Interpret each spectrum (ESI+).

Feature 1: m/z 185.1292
strong (>30%): 84.960 126.091 [C7H12NO+]
medium (5-30%): 98.060 [C5H8NO+] 100.076 [C5H10NO+] 102.970 125.107 [C7H13N2+] 143.118 [C7H15N2O+] 143.997 162.008 185.129 [precursor]
weak (<5%): 83.086 109.065 117.980 120.981 121.101 125.986 127.095 134.012
What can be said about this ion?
C9H17N2O2+; most likely C9H16N2O2 as [M+H]+. No structure assigned. Confidence 0.87. Eluted at 4.0 min.
Chance of each structure for C9H16N2O2 [M+H]+: N-[3-(2-oxopyrrolidin-1-yl)propyl]acetamide, CC(=O)NCCCN1CCCC1=O, p=0.51 | not listed, p=0.49

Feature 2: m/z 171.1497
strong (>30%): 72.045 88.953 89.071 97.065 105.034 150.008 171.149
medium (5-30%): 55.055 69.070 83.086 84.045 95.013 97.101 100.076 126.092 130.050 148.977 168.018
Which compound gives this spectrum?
The ion is C9H19N2O+. A better scan would help confirm this. Eluted at 4.0 min.

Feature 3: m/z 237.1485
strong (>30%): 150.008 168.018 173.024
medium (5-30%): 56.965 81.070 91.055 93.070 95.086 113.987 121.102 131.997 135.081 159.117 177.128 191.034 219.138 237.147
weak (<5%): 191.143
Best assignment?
The ion is C14H21O3+. A better scan would help confirm this. Some main peaks are unassigned, so the spectrum may be mixed. Eluted at 4.0 min.

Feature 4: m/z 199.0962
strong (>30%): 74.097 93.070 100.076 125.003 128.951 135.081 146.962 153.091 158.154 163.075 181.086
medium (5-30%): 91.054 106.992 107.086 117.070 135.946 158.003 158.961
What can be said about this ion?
The ion is C10H15O4+. A better scan would help confirm this. Some main peaks are unassigned, so the spectrum may be mixed. Eluted at 4.0 min.

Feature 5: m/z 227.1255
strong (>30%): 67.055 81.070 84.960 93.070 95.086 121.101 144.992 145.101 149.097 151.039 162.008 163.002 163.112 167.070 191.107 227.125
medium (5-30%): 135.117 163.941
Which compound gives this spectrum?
No formula scored well. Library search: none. Eluted at 4.0 min.

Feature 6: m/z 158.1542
strong (>30%): 83.049 [C5H7O+] 102.091 [C5H12NO+] 158.154 [precursor]
medium (5-30%): 55.055 [C4H7+] 57.070 [C4H9+] 97.065 125.003 128.951
weak (<5%): 55.935 56.965 69.070 [C5H9+] 97.008 98.060 106.992 112.076 129.070 131.086 146.961
Best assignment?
C9H20NO+; most likely C9H19NO as [M+H]+. No structure assigned. Confidence 0.88. Eluted at 4.0 min.

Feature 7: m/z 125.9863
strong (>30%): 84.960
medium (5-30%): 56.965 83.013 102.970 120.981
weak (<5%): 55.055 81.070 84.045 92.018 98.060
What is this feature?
Probably not a sample metabolite as such: calcium adduct ion, CaC3H4NO2+. Confidence 0.65. Eluted at 4.0 min.

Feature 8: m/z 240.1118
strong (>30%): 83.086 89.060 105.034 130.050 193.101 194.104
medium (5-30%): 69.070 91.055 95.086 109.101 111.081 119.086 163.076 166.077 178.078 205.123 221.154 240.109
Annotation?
Small ions: 119.086 C9H11+, 111.081 C7H11O+, 109.101 C8H13+, 95.086 C7H11+, 91.055 C7H7+, 89.060 C4H9O2+, 83.086 C6H11+, 69.070 C5H9+. No formula scored well. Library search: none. Eluted at 4.0 min.

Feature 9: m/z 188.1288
strong (>30%): 84.960 88.022 97.102 [C7H13+] 100.076 [C5H10NO+] 123.081 [C8H11O+] 125.096 [C8H13O+] 129.055 [C6H9O3+] 129.070
medium (5-30%): 55.055 [C4H7+] 56.965 81.070 [C6H9+] 83.086 [C6H11+] 86.097 [C5H12N+] 95.086 [C7H11+] 128.107 [C7H14NO+] 143.997 145.134 148.039
What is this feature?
Best ion formula, uncertain: C9H18NO3+. Confidence 0.85. Eluted at 4.0 min.

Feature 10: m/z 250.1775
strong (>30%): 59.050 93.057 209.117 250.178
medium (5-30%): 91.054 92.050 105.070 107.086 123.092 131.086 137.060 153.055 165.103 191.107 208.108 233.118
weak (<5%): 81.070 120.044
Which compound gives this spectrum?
The ion is C13H25NNaO2+. This ion alone may not settle the call. Eluted at 4.1 min.

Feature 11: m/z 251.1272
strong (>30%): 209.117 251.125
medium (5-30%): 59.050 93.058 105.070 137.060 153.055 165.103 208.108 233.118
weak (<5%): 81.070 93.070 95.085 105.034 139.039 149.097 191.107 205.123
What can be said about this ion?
Probably not a sample metabolite as such: magnesium adduct ion, MgC14H17N3+. Confidence 0.52. Eluted at 4.1 min.

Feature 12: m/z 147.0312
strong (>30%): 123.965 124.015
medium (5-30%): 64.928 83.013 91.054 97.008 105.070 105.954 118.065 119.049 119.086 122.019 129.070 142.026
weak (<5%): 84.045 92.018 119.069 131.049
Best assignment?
Small ions: 83.013 C4H3O2+. No formula scored well. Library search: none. Eluted at 4.1 min.

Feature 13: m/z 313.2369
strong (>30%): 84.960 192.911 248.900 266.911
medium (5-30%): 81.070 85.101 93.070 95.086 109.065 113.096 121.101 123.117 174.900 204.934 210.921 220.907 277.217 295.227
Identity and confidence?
The ion is C18H33O4+. A better scan would help confirm this. Some main peaks are unassigned, so the spectrum may be mixed. Eluted at 4.1 min.

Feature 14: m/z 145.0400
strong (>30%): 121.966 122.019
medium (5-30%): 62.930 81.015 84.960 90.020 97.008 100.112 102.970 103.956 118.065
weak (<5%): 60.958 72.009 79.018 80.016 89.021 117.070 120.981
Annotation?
No formula scored well. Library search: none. Eluted at 4.1 min.

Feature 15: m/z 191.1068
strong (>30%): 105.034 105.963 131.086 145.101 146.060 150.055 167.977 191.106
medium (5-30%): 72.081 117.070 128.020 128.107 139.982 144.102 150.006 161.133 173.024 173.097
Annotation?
The ion is C12H15O2+. A better scan would help confirm this. Some main peaks are unassigned, so the spectrum may be mixed. Eluted at 4.1 min.

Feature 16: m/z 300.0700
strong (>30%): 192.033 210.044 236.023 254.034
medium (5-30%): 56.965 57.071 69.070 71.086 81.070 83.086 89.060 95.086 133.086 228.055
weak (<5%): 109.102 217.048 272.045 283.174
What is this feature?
Small ions: 133.086 C6H13O3+, 95.086 C7H11+, 89.060 C4H9O2+, 83.086 C6H11+, 81.070 C6H9+, 71.086 C5H11+, 69.070 C5H9+, 57.071 C4H9+. No formula scored well. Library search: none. Eluted at 4.1 min.

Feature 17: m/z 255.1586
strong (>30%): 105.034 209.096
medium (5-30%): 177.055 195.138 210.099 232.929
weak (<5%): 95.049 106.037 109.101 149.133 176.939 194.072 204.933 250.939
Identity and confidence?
The ion is C14H23O4+. A better scan would help confirm this. Some main peaks are unassigned, so the spectrum may be mixed. Eluted at 4.2 min.

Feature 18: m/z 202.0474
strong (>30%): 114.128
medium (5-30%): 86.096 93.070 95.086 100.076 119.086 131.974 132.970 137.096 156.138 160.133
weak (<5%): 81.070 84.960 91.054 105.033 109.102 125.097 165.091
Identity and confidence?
Small ions: 93.070 C7H9+. No formula scored well. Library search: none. Eluted at 4.2 min.

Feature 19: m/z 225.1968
strong (>30%): 100.112 [C6H14N+] 225.196 [precursor]
medium (5-30%): 61.040 69.070 [C5H9+] 83.086 [C6H11+] 84.960 143.118 [C7H15N2O+] 143.997 151.039 162.008
weak (<5%): 91.054 [C7H7+] 119.085 [C9H11+] 129.065 161.096 161.971 179.107 180.018 189.091
Which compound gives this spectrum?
Tentatively Dicyclohexylurea, O=C(NC1CCCCC1)NC1CCCCC1 (C13H24N2O, [M+H]+). Confidence 0.65. Eluted at 4.2 min.
Chance of each structure for C13H24N2O [M+H]+: Dicyclohexylurea, O=C(NC1CCCCC1)NC1CCCCC1, p=0.65 | not listed, p=0.35

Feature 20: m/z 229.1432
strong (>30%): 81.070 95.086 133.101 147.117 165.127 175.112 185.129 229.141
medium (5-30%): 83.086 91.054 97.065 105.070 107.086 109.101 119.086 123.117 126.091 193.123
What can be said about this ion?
Neutral losses: 2 H2O to 193.123, 3 H2O to 175.112, CH2O2 + H2O to 165.127, C6H10O4 to 83.086. Small ions: 165.127 C11H17O+, 123.117 C9H15+, 109.101 C8H13+, 107.086 C8H11+, 97.065 C6H9O+, 95.086 C7H11+, 83.086 C6H11+, 81.070 C6H9+. No formula scored well. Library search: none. Eluted at 4.2 min.

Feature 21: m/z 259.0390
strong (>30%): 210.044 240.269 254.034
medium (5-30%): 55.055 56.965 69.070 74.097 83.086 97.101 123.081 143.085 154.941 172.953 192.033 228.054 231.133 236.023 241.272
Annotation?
Small ions: 123.081 C8H11O+, 69.070 C5H9+, 55.055 C4H7+. No formula scored well. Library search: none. Eluted at 4.2 min.

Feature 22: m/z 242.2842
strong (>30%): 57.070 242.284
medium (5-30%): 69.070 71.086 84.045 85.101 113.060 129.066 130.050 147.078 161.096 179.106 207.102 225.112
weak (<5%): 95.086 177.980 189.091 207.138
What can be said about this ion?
The ion is C16H36N+. A better scan would help confirm this. Eluted at 4.2 min.

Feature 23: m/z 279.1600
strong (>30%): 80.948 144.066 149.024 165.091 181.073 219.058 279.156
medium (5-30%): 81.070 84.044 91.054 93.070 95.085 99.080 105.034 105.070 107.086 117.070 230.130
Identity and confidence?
Small ions: 117.070 C9H9+, 107.086 C8H11+, 105.070 C8H9+, 95.085 C7H11+, 93.070 C7H9+, 91.054 C7H7+, 84.044 C4H6NO+, 81.070 C6H9+. No formula scored well. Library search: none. Eluted at 4.2 min.

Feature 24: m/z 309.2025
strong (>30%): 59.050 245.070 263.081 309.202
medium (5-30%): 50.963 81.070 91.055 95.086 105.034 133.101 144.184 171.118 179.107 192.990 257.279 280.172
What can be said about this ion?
Small ions: 95.086 C7H11+, 91.055 C7H7+, 81.070 C6H9+, 59.050 C3H7O+. No formula scored well. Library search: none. Eluted at 4.3 min.

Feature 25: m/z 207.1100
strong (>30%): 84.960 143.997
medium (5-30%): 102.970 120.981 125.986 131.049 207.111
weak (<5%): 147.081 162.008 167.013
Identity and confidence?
Best ion formula, uncertain: C9H16N2NaO2+. This ion alone may not settle the call. Some main peaks are unassigned, so the spectrum may be mixed. Eluted at 4.3 min.

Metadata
Mass spectrometer: Q Exactive
Study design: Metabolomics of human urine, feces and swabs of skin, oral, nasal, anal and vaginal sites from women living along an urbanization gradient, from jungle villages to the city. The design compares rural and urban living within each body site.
Run type: blank
Method: C18 positive ESI, Q Exactive
Title: Amerindians UrbanizationGradient
Accession: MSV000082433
